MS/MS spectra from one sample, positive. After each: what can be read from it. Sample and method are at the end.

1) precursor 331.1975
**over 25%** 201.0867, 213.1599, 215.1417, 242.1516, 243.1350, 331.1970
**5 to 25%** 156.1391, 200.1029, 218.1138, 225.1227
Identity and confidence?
Candidate ion formulas, none certain: C14H27N4O5+ (88% of fragment height). Top candidate: [M+H]+ of C14H26N4O5. If C14H27N4O5+: assigned ions: 243.1350 C11H19N2O4+, 242.1516 C11H20N3O3+, 225.1227 C11H17N2O3+, 218.1138 C8H16N3O4+, 213.1599 C11H21N2O2+, 201.0867 C8H13N2O4+, 200.1029 C8H14N3O3+, 156.1391 C9H18NO+. RT 47 s.

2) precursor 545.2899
**over 25%** 215.1383 [C10H19N2O3+], 230.1124 [C9H16N3O4+], 316.1844, 331.1607 [C13H23N4O6+], 332.1439, 545.2891 [C23H41N6O9+ (precursor)]
**5 to 25%** 188.0689, 235.0918, 333.1468, 527.2811 [C23H39N6O8+ (H2O lost)]
What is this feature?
C23H41N6O9+; most likely C23H40N6O9 as [M+H]+. No structure assigned. RT 71 s.

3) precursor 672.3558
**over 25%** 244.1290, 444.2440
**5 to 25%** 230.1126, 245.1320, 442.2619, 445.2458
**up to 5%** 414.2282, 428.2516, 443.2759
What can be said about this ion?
C29H50N7O11+; most likely C29H49N7O11 as [M+H]+. No structure assigned. RT 92 s.

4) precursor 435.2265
**over 25%** 169.1325 [C9H17N2O+], 233.1316, 261.1279, 298.1749 [C14H24N3O4+], 435.2256 [C18H35N4O6S+ (precursor)]
**5 to 25%** 197.1290 [C10H17N2O2+], 215.1396 [C10H19N2O3+], 234.1312, 244.1310, 318.1453 [C13H24N3O4S+]
Which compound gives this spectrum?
Best ion formula, uncertain: C18H35N4O6S+. Another ion of the same compound would help confirm this. RT 134 s.

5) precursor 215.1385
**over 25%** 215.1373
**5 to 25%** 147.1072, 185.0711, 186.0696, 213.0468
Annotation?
Best ion formula, uncertain: C10H19N2O3+. A better scan would help confirm this. RT 139 s.

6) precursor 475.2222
**over 25%** 229.1552 [C11H21N2O3+]
**5 to 25%** 171.0777 [C7H11N2O3+], 183.1495 [C10H19N2O+], 219.0758 [C11H11N2O3+], 230.1573, 244.1314, 245.1330, 475.2248 [C20H35N4O7S+ (precursor)]
**up to 5%** 211.1416, 284.1284
Which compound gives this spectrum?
C20H35N4O7S+; most likely C20H34N4O7S as [M+H]+. No structure assigned. A better scan would help confirm this. RT 157 s.
Ranked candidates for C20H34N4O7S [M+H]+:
CCC(C)C(NC(=O)C1CCCN1C(=O)C(CCSC)NC(=O)C(N)CC(=O)O)C(=O)O (in silico) (10%)
CSCCC(NC(=O)C(N)CC(=O)O)C(=O)N1CCCC1C(=O)NC(CC(C)C)C(=O)O (in silico) (3%)
something else (87%)

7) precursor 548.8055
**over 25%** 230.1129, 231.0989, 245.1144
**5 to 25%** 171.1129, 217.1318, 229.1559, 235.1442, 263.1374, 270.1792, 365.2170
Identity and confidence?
Unknown. RT 205 s.

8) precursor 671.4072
**over 25%** 229.1524 [C11H21N2O3+], 244.1291 [C10H18N3O4+], 245.1212, 473.2768, 671.4105 [C35H55N6O7+ (precursor)]
**5 to 25%** 116.0696 [C5H10NO2+], 230.1140 [C9H16N3O4+], 376.2235, 440.2533, 474.2746
Best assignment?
Best ion formula, uncertain: C35H55N6O7+. A better scan would help confirm this. RT 223 s.
Ranked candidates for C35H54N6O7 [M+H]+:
CC(C)CC(NC(=O)C(Cc1ccccc1)NC(=O)C1CCCN1C(=O)C1CCCN1C(=O)C(NC(=O)C(N)C(C)C)C(C)C)C(=O)O (36%)
CCC(C)C(NC(=O)C(Cc1ccccc1)NC(=O)C1CCCN1C(=O)C1CCCN1C(=O)C(NC(=O)C(N)C(C)C)C(C)C)C(=O)O (in silico) (3%)
something else (61%)

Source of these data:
Source: Staphylococcus epidermidis
Mass spectrometer: maXis
Preparation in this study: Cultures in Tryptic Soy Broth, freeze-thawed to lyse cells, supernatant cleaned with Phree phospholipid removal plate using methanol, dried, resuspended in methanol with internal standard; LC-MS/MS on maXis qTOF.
Material: bacterial culture supernatant extract
Extract: methanol
Setting: healthy human skin isolate
Medium: Tryptic Soy Broth
Project: Staphylococcus healthy skin isolates
